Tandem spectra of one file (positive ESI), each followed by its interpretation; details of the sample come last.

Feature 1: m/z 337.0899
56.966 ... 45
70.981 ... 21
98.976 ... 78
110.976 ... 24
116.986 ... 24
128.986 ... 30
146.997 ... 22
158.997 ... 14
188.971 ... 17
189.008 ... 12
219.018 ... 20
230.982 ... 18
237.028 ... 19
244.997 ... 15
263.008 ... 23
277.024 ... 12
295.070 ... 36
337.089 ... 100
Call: Likely calcium adduct ion: CaC8H22N2O8Na+. Energy setting: 27.5.

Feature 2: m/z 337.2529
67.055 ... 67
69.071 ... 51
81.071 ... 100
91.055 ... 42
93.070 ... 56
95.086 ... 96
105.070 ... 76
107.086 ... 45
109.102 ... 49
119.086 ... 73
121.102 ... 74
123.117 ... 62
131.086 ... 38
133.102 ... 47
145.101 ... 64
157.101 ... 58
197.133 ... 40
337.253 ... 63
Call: Ion formula probably C24H33O+. Energy setting: 27.5.
Peak assignments: 337.253 C24H33O+ (precursor); 197.133 C15H17+; 157.101 C12H13+; 145.101 C11H13+; 133.102 C10H13+; 131.086 C10H11+; 123.117 C9H15+; 121.102 C9H13+; 119.086 C9H11+; 109.102 C8H13+; 107.086 C8H11+; 105.070 C8H9+; 95.086 C7H11+; 93.070 C7H9+; 91.055 C7H7+; 81.071 C6H9+; 69.071 C5H9+; 67.055 C5H7+

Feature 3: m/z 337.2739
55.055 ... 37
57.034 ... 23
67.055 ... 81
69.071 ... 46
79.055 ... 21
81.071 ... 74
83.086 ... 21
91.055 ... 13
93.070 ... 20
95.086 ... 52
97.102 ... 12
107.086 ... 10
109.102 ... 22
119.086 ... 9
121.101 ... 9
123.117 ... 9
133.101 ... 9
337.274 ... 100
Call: Probably MG 18:2, C21H38O4, as [M+H-H2O]+. Energy setting: 27.5.
Peak assignments: 337.274 C21H37O3+ (precursor); 133.101 C10H13+; 123.117 C9H15+; 121.101 C9H13+; 119.086 C9H11+; 109.102 C8H13+; 107.086 C8H11+; 97.102 C7H13+; 95.086 C7H11+; 93.070 C7H9+; 91.055 C7H7+; 83.086 C6H11+; 81.071 C6H9+; 79.055 C6H7+; 69.071 C5H9+; 67.055 C5H7+; 57.034 C3H5O+; 55.055 C4H7+

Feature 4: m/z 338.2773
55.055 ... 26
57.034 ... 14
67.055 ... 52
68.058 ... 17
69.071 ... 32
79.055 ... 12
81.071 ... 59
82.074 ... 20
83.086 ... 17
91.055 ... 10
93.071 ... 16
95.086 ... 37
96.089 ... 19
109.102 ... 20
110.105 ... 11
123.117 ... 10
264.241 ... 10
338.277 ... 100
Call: Low-mass fragments fit 123.117 C9H15+, 109.102 C8H13+, 95.086 C7H11+, 93.071 C7H9+. Energy setting: 27.5.

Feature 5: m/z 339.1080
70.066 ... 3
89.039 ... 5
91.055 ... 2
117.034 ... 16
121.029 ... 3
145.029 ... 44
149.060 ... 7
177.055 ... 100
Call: [M+H-H2O]+ of C16H20O9; a weak lead is HY-N2723, COc1cc(C=CC(=O)OCC2OC(O)C(O)C(O)C2O)ccc1O or something close to it. Class: Cinnamic acids and derivatives. Energy setting: 27.5.
Peak assignments: 177.055 C10H9O3+; 149.060 C9H9O2+; 145.029 C9H5O2+; 117.034 C8H5O+; 89.039 C7H5+
Candidates for C16H20O9 [M+H-H2O]+, with the chance of each: HY-N2723, COc1cc(C=CC(=O)OCC2OC(O)C(O)C(O)C2O)ccc1O (0.19); Feruloyl Hexoside, COc1cc(C=CC(=O)OC2OC(CO)C(O)C(O)C2O)ccc1O (0.14); none of these (0.67)

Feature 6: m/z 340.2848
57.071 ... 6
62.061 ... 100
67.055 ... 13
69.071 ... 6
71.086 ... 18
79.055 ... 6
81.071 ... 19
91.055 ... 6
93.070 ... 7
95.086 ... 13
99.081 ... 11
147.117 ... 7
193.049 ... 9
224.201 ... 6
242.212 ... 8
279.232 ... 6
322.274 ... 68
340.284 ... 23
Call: Likely formula C20H37NO3 ([M+H]+, ion C20H38NO3+). Energy setting: 27.5.
Peak assignments: 340.284 C20H38NO3+ (precursor); 322.274 C20H36NO2+ loss of H2O; 279.232 C18H31O2+ loss of C2H7NO; 242.212 C14H28NO2+ loss of C6H10O; 224.201 C14H26NO+; 147.117 C11H15+; 99.081 C6H11O+; 95.086 C7H11+; 93.070 C7H9+; 91.055 C7H7+; 81.071 C6H9+; 79.055 C6H7+; 71.086 C5H11+; 69.071 C5H9+; 67.055 C5H7+; 62.061 C2H8NO+; 57.071 C4H9+

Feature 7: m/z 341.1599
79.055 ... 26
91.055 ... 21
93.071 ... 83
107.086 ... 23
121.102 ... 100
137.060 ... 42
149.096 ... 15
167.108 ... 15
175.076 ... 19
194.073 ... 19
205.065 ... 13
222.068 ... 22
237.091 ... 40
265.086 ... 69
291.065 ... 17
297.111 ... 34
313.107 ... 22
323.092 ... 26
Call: Ion formula probably C17H25O7+. Energy setting: 27.5.
Peak assignments: 237.091 C16H13O2+; 222.068 C15H10O2+•; 194.073 C14H10O+•; 175.076 C11H11O2+; 167.108 C10H15O2+; 149.096 C10H13O+; 137.060 C8H9O2+; 121.102 C9H13+; 107.086 C8H11+; 93.071 C7H9+; 91.055 C7H7+; 79.055 C6H7+

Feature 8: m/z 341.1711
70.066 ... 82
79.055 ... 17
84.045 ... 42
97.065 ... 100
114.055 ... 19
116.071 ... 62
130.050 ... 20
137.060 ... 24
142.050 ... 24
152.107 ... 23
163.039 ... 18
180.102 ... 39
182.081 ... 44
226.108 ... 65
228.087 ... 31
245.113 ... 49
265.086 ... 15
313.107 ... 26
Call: [M+H]+ of C16H24N2O6; best candidate, uncertain: Miridesap, O=C(O)C1CCCN1C(=O)CCCCC(=O)N1CCCC1C(=O)O. Energy setting: 27.5.
Peak assignments: 245.113 C10H17N2O5+ loss of C6H8O; 228.087 C10H14NO5+; 226.108 C11H16NO4+; 182.081 C9H12NO3+; 180.102 C10H14NO2+; 163.039 C9H7O3+; 152.107 C9H14NO+; 142.050 C6H8NO3+; 137.060 C8H9O2+; 130.050 C5H8NO3+; 116.071 C5H10NO2+; 114.055 C5H8NO2+; 97.065 C6H9O+; 84.045 C4H6NO+; 79.055 C6H7+; 70.066 C4H8N+
Candidates for C16H24N2O6 [M+H]+, with the chance of each: Miridesap, O=C(O)C1CCCN1C(=O)CCCCC(=O)N1CCCC1C(=O)O (0.58); none of these (0.42)

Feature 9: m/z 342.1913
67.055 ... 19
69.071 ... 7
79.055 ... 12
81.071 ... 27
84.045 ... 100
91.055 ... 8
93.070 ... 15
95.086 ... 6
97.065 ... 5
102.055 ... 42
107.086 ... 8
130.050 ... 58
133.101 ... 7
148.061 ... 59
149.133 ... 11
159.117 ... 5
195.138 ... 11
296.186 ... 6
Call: Low-mass fragments fit 159.117 C12H15+, 149.133 C11H17+, 148.061 C5H10NO4+, 133.101 C10H13+, 130.050 C5H8NO3+, 107.086 C8H11+, 102.055 C4H8NO2+, 97.065 C6H9O+, 95.086 C7H11+, 93.070 C7H9+, 91.055 C7H7+. Energy setting: 27.5.

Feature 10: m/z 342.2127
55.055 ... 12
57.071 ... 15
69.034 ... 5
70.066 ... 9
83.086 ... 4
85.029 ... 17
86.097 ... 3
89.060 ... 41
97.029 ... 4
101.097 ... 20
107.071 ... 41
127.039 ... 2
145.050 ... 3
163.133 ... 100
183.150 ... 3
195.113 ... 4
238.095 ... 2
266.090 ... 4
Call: [M+NH4]+ of C14H28O8; probably CCCCOCCOCCOC1OC(CO)C(O)C(O)C1O or a near isomer. Energy setting: 27.5.
Peak assignments: 163.133 C8H19O3+; 107.071 C4H11O3+; 101.097 C6H13O+; 89.060 C4H9O2+; 85.029 C4H5O2+; 69.034 C4H5O+; 57.071 C4H9+; 55.055 C4H7+
Candidates for C14H28O8 [M+NH4]+, with the chance of each: CCCCOCCOCCOC1OC(CO)C(O)C(O)C1O (0.72); none of these (0.28)

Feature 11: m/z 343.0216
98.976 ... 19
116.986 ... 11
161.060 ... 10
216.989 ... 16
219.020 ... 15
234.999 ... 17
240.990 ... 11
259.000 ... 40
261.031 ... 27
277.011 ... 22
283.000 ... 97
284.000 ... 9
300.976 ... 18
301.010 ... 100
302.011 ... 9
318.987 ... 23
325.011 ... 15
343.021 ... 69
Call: Reads as metal adduct ion. Energy setting: 27.5.

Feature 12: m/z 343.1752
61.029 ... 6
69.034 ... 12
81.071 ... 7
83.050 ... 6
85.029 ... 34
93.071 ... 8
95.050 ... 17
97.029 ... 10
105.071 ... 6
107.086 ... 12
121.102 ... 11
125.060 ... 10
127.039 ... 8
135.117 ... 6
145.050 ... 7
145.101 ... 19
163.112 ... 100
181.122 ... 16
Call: Likely formula C17H26O7 ([M+H]+, ion C17H27O7+). Energy setting: 27.5.
Peak assignments: 181.122 C11H17O2+; 163.112 C11H15O+; 145.101 C11H13+; 145.050 C6H9O4+; 135.117 C10H15+; 127.039 C6H7O3+; 125.060 C7H9O2+; 121.102 C9H13+; 107.086 C8H11+; 105.071 C8H9+; 97.029 C5H5O2+; 95.050 C6H7O+; 93.071 C7H9+; 85.029 C4H5O2+; 83.050 C5H7O+; 81.071 C6H9+; 69.034 C4H5O+; 61.029 C2H5O2+
Candidates for C17H26O7 [M+H]+, with the chance of each: Jasmolone glucoside, CCC=CCC1=C(C)C(OC2OC(CO)C(O)C(O)C2O)CC1=O (0.13); none of these (0.87)

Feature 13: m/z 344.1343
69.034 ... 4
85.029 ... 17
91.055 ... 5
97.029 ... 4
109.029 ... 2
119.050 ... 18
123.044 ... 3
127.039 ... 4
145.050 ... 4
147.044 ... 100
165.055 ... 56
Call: [M+NH4]+ of C15H18O8; a weak lead is Coumaroyl Hexoside, O=C(C=Cc1ccc(O)cc1)OC1OC(CO)C(O)C(O)C1O or something close to it. Class: Cinnamic acids and derivatives. Energy setting: 27.5.
Peak assignments: 165.055 C9H9O3+; 147.044 C9H7O2+; 145.050 C6H9O4+; 127.039 C6H7O3+; 119.050 C8H7O+; 91.055 C7H7+; 85.029 C4H5O2+
Candidates for C15H18O8 [M+NH4]+, with the chance of each: Coumaroyl Hexoside, O=C(C=Cc1ccc(O)cc1)OC1OC(CO)C(O)C(O)C1O (0.55); O=C(C=Cc1ccccc1O)OC1OC(CO)C(O)C(O)C1O (0.05); O=C(C=Cc1ccc(O)cc1)OCC1OC(O)C(O)C(O)C1O (0.04); O=C(O)C=Cc1ccc(OC2OC(CO)C(O)C(O)C2O)cc1 (0.04); none of these (0.32)

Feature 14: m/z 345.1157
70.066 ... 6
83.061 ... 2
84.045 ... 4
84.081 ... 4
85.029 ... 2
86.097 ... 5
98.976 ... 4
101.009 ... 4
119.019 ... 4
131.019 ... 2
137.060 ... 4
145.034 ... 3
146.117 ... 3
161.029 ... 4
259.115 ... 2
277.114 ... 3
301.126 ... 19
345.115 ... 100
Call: Neutral losses: CO2 to 301.126, C3H2O3 to 259.115. Low-mass fragments fit 85.029 C4H5O2+, 84.081 C5H10N+, 84.045 C4H6NO+, 83.061 C4H7N2+. Often a marker: 84.081 (lysine or pipecolate immonium), 84.045 (glutamate or glutamine fragment); isomers are possible. Energy setting: 27.5.

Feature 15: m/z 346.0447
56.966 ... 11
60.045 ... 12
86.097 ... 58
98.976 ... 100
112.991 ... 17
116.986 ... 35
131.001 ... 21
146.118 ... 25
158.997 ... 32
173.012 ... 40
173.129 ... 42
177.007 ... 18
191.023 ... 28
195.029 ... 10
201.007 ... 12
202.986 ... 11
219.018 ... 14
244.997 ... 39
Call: Likely calcium adduct ion: CaC11H16NO9+. Energy setting: 27.5.

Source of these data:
Study organism: Juncus setchuensis
Acquired on: Q Exactive
Title: Reference metabolome of Juncus setchuensis, several tissues, redundant spectra removed
